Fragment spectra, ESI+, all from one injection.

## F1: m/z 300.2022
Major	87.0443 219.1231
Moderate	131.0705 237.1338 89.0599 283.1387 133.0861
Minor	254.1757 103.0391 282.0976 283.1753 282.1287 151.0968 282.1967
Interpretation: [M+NH4]+ of C12H26O7; a weak lead is Hexaethylene glycol, OCCOCCOCCOCCOCCOCCO or something close to it. RT = 132 s.
Candidates for C12H26O7 [M+NH4]+, with the chance of each: Hexaethylene glycol, OCCOCCOCCOCCOCCOCCO 0.30; none of these 0.70
Fragment ions: m/z 87.0443 C4H7O2+; m/z 89.0599 C4H9O2+; m/z 131.0705 C6H11O3+; m/z 219.1231 C10H19O5+ (loss of C2H11NO2); m/z 237.1338 C10H21O6+ (loss of C2H9NO)

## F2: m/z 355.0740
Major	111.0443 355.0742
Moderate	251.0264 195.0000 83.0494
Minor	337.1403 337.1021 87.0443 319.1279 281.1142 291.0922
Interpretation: Tentative formulas, best first: C19H16O5P+, score 0.58; C20H16ClO4+, score 0.28. Under C19H16O5P+: fragment formulas: 111.0443 C6H7O2+, 83.0494 C5H7O+. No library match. RT = 134 s

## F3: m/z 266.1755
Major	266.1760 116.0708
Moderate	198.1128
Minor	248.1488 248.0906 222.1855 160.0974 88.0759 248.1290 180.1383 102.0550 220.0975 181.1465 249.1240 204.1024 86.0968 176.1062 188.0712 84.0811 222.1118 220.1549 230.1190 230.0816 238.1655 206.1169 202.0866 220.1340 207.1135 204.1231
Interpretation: Tentative composition C15H24NO3+. RT = 136 s.
Fragment ions: m/z 88.0759 C4H10NO+; m/z 102.0550 C4H8NO2+; m/z 116.0708 C5H10NO2+; m/z 160.0974 C7H14NO3+; m/z 180.1383 C11H18NO+ (loss of C4H6O2); m/z 198.1128 C10H16NO3+ (loss of C5H8); m/z 222.1855 C14H24NO+ (loss of CO2); m/z 266.1760 C15H24NO3+ (precursor)

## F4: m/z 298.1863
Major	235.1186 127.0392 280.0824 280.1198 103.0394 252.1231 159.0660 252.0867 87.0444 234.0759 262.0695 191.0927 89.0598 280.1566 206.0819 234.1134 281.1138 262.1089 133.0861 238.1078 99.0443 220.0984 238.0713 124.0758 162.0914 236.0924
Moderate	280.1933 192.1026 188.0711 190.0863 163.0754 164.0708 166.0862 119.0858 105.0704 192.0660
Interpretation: The ion is C12H28NO7+. This scan alone may not settle the call. RT = 141 s

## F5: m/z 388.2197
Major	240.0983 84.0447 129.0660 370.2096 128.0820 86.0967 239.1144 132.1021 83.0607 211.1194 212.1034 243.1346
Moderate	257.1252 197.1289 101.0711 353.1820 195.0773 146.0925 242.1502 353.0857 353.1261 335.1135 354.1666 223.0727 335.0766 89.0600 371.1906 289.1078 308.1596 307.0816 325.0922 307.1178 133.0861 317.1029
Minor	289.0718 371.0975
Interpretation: [M+H]+ of C16H29N5O6; a weak lead is Gln-Gln-Ile, CCC(C)C(NC(=O)C(CCC(N)=O)NC(=O)C(N)CCC(N)=O)C(=O)O or something close to it. RT = 142 s.
Candidates for C16H29N5O6 [M+H]+, with the chance of each: Gln-Gln-Leu, CC(C)CC(NC(=O)C(CCC(N)=O)NC(=O)C(N)CCC(N)=O)C(=O)O 0.28; Gln-Gln-Ile, CCC(C)C(NC(=O)C(CCC(N)=O)NC(=O)C(N)CCC(N)=O)C(=O)O 0.15; none of these 0.57
Fragment ions: m/z 83.0607 C4H7N2+; m/z 84.0447 C4H6NO+; m/z 86.0967 C5H12N+; m/z 89.0600 C4H9O2+; m/z 101.0711 C4H9N2O+; m/z 128.0820 C5H10N3O+; m/z 129.0660 C5H9N2O2+; m/z 132.1021 C6H14NO2+; m/z 146.0925 C5H12N3O2+; m/z 195.0773 C9H11N2O3+; m/z 197.1289 C10H17N2O2+; m/z 211.1194 C9H15N4O2+; m/z 212.1034 C9H14N3O3+; m/z 239.1144 C10H15N4O3+; m/z 240.0983 C10H14N3O4+; m/z 242.1502 C11H20N3O3+; m/z 243.1346 C11H19N2O4+; m/z 257.1252 C10H17N4O4+; m/z 353.1820 C16H25N4O5+ (loss of H2O + NH3); m/z 370.2096 C16H28N5O5+ (loss of H2O)

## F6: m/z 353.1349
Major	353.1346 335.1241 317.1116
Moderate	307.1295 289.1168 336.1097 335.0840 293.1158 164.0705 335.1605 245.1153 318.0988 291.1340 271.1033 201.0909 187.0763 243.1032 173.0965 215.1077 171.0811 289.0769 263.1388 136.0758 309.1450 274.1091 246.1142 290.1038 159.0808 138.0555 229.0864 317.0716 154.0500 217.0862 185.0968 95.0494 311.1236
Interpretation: Tentative composition C16H21N2O7+. RT = 142 s.
Fragment ions: m/z 95.0494 C6H7O+; m/z 136.0758 C8H10NO+; m/z 138.0555 C7H8NO2+; m/z 154.0500 C7H8NO3+; m/z 159.0808 C11H11O+; m/z 164.0705 C9H10NO2+; m/z 171.0811 C12H11O+; m/z 173.0965 C12H13O+; m/z 185.0968 C13H13O+; m/z 187.0763 C12H11O2+; m/z 201.0909 C13H13O2+; m/z 215.1077 C14H15O2+; m/z 217.0862 C13H13O3+; m/z 229.0864 C14H13O3+; m/z 263.1388 C14H19N2O3+ (loss of C2H2O4); m/z 289.1168 C12H19NO7+•; m/z 290.1038 C15H16NO5+ (loss of CH5NO2); m/z 291.1340 C15H19N2O4+ (loss of CH2O3); m/z 307.1295 C15H19N2O5+ (loss of CH2O2); m/z 309.1450 C15H21N2O5+ (loss of CO2); m/z 311.1236 C14H19N2O6+ (loss of C2H2O); m/z 318.0988 C16H16NO6+ (loss of H2O + NH3); m/z 335.1241 C16H19N2O6+ (loss of H2O); m/z 353.1346 C16H21N2O7+ (precursor)

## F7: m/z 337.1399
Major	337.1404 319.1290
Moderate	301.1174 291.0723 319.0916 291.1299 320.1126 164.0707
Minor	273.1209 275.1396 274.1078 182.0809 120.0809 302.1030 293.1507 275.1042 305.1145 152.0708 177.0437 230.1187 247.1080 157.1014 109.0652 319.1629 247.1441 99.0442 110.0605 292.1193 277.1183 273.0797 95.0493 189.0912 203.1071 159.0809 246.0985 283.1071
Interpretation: Tentative composition C16H21N2O6+. RT = 148 s.
Fragment ions: m/z 95.0493 C6H7O+; m/z 99.0442 C5H7O2+; m/z 109.0652 C7H9O+; m/z 110.0605 C6H8NO+; m/z 120.0809 C8H10N+; m/z 152.0708 C8H10NO2+; m/z 157.1014 C12H13+; m/z 159.0809 C11H11O+; m/z 164.0707 C9H10NO2+; m/z 182.0809 C9H12NO3+; m/z 189.0912 C12H13O2+; m/z 203.1071 C13H15O2+; m/z 230.1187 C14H16NO2+; m/z 246.0985 C10H16NO6+ (loss of C6H5N); m/z 247.1080 C13H15N2O3+ (loss of C3H6O3); m/z 247.1441 C14H19N2O2+ (loss of C2H2O4); m/z 273.1209 C12H19NO6+•; m/z 274.1078 C15H16NO4+ (loss of CH5NO2); m/z 275.1042 C14H15N2O4+ (loss of C2H6O2); m/z 275.1396 C15H19N2O3+ (loss of CH2O3); m/z 277.1183 C14H17N2O4+ (loss of C2H4O2); m/z 292.1193 C15H18NO5+ (loss of CH3NO); m/z 293.1507 C15H21N2O4+ (loss of CO2); m/z 302.1030 C16H16NO5+ (loss of H2O + NH3); m/z 305.1145 C15H17N2O5+ (loss of CH4O); m/z 319.1290 C16H19N2O5+ (loss of H2O); m/z 320.1126 C16H18NO6+ (loss of NH3); m/z 337.1404 C16H21N2O6+ (precursor)

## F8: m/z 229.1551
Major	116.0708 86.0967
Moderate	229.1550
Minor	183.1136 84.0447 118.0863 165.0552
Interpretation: [M+H]+ of C11H20N2O3; a weak lead is H-Ile-Pro-OH, CCC(C)C(N)C(=O)N1CCCC1C(=O)O or something close to it. Class: Carboxylic acids and derivatives. RT = 149 s.
Candidates for C11H20N2O3 [M+H]+, with the chance of each: H-Ile-Pro-OH, CCC(C)C(N)C(=O)N1CCCC1C(=O)O 0.18; Leucylproline, CC(C)CC(N)C(=O)N1CCCC1C(=O)O 0.14; none of these 0.68
Fragment ions: m/z 86.0967 C5H12N+; m/z 116.0708 C5H10NO2+; m/z 183.1136 C9H15N2O2+ (loss of C2H6O); m/z 229.1550 C11H21N2O3+ (precursor)

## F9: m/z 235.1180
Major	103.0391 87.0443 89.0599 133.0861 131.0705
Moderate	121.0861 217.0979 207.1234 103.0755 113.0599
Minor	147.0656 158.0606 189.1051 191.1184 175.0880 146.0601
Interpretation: Ion C10H19O6+, likely [M+H]+ of C10H18O6; structure open. RT = 150 s.
Candidates, with the chance of each: O=C1COCCOCCOCCOCCO1 as [M+H]+ (in silico) 0.12; O=C(CO)OCCOCCOCCOCCO as [M+H-H2O]+ 0.05; none of these 0.83
Fragment ions: m/z 87.0443 C4H7O2+; m/z 89.0599 C4H9O2+; m/z 103.0391 C4H7O3+; m/z 103.0755 C5H11O2+; m/z 113.0599 C6H9O2+; m/z 121.0861 C5H13O3+; m/z 131.0705 C6H11O3+; m/z 147.0656 C6H11O4+ (loss of C4H8O2); m/z 207.1234 C9H19O5+ (loss of CO)

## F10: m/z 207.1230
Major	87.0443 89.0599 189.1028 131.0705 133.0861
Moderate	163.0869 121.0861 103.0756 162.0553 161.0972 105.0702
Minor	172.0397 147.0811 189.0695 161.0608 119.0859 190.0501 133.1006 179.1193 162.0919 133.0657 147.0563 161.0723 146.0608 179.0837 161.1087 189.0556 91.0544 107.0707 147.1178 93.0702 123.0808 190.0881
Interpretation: Fragments with one fitting formula: 131.0705 C6H11O3+, 121.0861 C5H13O3+, 103.0756 C5H11O2+, 89.0599 C4H9O2+, 87.0443 C4H7O2+. No confident formula. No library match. RT = 153 s

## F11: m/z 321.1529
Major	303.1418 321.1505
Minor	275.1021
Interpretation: Precursor loses H2O to 303.1418. Tentative formulas, best first: C18H25O3S+, score 0.72. The first would be C18H24O3S as [M+H]+. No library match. RT = 155 s

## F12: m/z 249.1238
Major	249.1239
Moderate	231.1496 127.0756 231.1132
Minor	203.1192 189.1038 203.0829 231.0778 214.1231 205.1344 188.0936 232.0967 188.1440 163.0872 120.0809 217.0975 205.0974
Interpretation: The ion is C13H17N2O3+. RT = 156 s

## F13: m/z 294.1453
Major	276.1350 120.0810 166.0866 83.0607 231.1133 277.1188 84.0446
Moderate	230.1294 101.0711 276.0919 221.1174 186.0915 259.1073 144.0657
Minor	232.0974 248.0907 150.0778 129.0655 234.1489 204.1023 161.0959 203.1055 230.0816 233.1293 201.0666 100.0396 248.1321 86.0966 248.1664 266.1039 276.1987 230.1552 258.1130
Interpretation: [M+H]+ of C14H19N3O4; a weak lead is Gln-Phe, NC(=O)CCC(N)C(=O)NC(Cc1ccccc1)C(=O)O or something close to it. Class: Carboxylic acids and derivatives. RT = 156 s.
Candidates for C14H19N3O4 [M+H]+, with the chance of each: Gln-Phe, NC(=O)CCC(N)C(=O)NC(Cc1ccccc1)C(=O)O 0.68; none of these 0.32
Fragment ions: m/z 83.0607 C4H7N2+; m/z 84.0446 C4H6NO+; m/z 101.0711 C4H9N2O+; m/z 120.0810 C8H10N+; m/z 144.0657 C6H10NO3+; m/z 166.0866 C9H12NO2+; m/z 186.0915 C12H12NO+; m/z 221.1174 C13H17O3+ (loss of CH3N3O); m/z 230.1294 C13H16N3O+ (loss of CH2O2 + H2O); m/z 231.1133 C13H15N2O2+ (loss of CH5NO2); m/z 232.0974 C13H14NO3+ (loss of CH6N2O); m/z 259.1073 C14H15N2O3+ (loss of H2O + NH3); m/z 276.1350 C14H18N3O3+ (loss of H2O); m/z 277.1188 C14H17N2O4+ (loss of NH3)

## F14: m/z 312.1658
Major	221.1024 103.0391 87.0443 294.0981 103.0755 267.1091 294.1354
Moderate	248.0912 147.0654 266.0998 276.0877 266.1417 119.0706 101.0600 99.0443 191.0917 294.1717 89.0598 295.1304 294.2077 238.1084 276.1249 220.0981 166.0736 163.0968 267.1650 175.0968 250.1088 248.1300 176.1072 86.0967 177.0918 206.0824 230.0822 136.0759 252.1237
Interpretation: Ion C12H26NO8+, likely [M+NH4]+ of C12H22O8; structure open. RT = 157 s.
Candidates for C12H22O8 [M+NH4]+, with the chance of each: CCOC(=O)COCCOCCOCCOCC(=O)O 0.18; none of these 0.82
Fragment ions: m/z 87.0443 C4H7O2+; m/z 89.0598 C4H9O2+; m/z 99.0443 C5H7O2+; m/z 101.0600 C5H9O2+; m/z 103.0391 C4H7O3+; m/z 103.0755 C5H11O2+; m/z 119.0706 C5H11O3+; m/z 147.0654 C6H11O4+; m/z 163.0968 C7H15O4+; m/z 175.0968 C8H15O4+; m/z 176.1072 C11H14NO+; m/z 177.0918 C11H13O2+; m/z 191.0917 C8H15O5+; m/z 221.1024 C9H17O6+ (loss of C3H9NO2)

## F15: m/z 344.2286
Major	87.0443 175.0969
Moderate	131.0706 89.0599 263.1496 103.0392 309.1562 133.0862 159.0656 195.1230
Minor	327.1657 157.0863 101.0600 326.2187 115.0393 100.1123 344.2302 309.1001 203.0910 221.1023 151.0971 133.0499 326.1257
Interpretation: [M+NH4]+ of C14H30O8; a weak lead is heptaethylene glycol, OCCOCCOCCOCCOCCOCCOCCO or something close to it. RT = 157 s.
Candidates for C14H30O8 [M+NH4]+, with the chance of each: heptaethylene glycol, OCCOCCOCCOCCOCCOCCOCCO 0.33; none of these 0.67
Fragment ions: m/z 87.0443 C4H7O2+; m/z 89.0599 C4H9O2+; m/z 103.0392 C4H7O3+; m/z 131.0706 C6H11O3+; m/z 157.0863 C8H13O3+; m/z 159.0656 C7H11O4+; m/z 175.0969 C8H15O4+; m/z 195.1230 C8H19O5+; m/z 263.1496 C12H23O6+ (loss of C2H11NO2); m/z 344.2302 C14H34NO8+ (precursor)

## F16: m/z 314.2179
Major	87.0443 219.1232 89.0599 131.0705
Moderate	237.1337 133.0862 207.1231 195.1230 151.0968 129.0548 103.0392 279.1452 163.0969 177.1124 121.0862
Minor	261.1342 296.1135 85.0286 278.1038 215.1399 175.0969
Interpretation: Tentative composition C13H32NO7+. RT = 160 s.
Fragment ions: m/z 87.0443 C4H7O2+; m/z 89.0599 C4H9O2+; m/z 103.0392 C4H7O3+; m/z 121.0862 C5H13O3+; m/z 129.0548 C6H9O3+; m/z 131.0705 C6H11O3+; m/z 151.0968 C6H15O4+; m/z 163.0969 C7H15O4+; m/z 195.1230 C8H19O5+; m/z 219.1232 C10H19O5+ (loss of C3H13NO2); m/z 237.1337 C10H21O6+ (loss of C3H11NO)

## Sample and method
Source given for the study: environmental samples
Instrument: Q Exactive
Material: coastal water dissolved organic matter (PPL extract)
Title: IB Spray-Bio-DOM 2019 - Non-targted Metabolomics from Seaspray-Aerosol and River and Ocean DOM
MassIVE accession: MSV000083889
